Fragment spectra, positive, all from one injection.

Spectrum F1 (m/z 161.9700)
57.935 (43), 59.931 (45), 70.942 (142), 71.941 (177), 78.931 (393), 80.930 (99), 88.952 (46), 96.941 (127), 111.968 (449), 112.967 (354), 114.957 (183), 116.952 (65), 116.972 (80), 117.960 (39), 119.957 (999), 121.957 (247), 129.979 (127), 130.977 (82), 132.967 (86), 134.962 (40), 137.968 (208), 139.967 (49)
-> Reads as inorganic or metal-containing ion. Estimated probability 0.80. It comes off at 11.9 min.

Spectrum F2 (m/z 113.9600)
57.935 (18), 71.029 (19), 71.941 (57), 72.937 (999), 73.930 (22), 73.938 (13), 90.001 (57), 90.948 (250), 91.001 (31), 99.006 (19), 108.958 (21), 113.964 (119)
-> Reads as inorganic or metal-containing ion. Estimated probability 0.80. It comes off at 11.9 min.

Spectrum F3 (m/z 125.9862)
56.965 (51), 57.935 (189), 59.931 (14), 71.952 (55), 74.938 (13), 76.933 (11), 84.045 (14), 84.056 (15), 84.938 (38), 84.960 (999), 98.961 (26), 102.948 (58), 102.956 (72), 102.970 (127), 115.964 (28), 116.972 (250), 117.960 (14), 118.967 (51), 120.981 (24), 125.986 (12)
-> Reads as inorganic or metal-containing ion. Estimated probability 0.80. It comes off at 11.9 min.

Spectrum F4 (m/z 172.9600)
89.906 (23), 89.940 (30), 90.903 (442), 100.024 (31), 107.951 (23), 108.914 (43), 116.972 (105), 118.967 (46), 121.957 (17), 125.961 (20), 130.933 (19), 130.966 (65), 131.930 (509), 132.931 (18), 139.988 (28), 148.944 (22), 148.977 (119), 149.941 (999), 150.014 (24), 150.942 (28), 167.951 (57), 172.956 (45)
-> Reads as inorganic or metal-containing ion. Estimated probability 0.80. It comes off at 11.9 min.

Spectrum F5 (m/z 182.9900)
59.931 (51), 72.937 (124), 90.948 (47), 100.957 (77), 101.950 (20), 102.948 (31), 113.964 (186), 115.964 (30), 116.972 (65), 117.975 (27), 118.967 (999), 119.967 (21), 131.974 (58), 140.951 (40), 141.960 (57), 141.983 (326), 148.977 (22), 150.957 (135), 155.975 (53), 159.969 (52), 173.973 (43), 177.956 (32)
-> Reads as inorganic or metal-containing ion. Estimated probability 0.80. It comes off at 11.9 min.

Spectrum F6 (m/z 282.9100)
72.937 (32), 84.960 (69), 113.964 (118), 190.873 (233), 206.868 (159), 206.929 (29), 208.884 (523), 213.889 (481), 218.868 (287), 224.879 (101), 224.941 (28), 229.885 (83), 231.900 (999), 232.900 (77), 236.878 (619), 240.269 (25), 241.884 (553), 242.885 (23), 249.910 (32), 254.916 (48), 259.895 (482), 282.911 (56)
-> Reads as inorganic or metal-containing ion. Estimated probability 0.80. It comes off at 11.9 min.

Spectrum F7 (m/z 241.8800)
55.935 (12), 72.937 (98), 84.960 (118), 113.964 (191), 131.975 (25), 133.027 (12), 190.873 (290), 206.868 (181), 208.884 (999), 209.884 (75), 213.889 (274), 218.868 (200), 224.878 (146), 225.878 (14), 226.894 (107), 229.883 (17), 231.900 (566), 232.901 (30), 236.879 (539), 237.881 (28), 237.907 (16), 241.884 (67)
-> Reads as inorganic or metal-containing ion. Estimated probability 0.80. It comes off at 11.9 min.

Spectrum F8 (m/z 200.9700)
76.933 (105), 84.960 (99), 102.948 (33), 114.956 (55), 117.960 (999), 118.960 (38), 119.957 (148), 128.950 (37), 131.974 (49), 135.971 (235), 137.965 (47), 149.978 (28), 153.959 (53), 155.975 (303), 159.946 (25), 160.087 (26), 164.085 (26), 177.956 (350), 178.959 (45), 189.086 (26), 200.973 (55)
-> Reads as inorganic or metal-containing ion. Estimated probability 0.80. It comes off at 11.9 min.

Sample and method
Source: Mus musculus
MS platform: Q Exactive
Preparation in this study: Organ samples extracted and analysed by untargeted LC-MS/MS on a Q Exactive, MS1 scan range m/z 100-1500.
Sex: female
Title: ABX 3D Mouse Plates 22-28
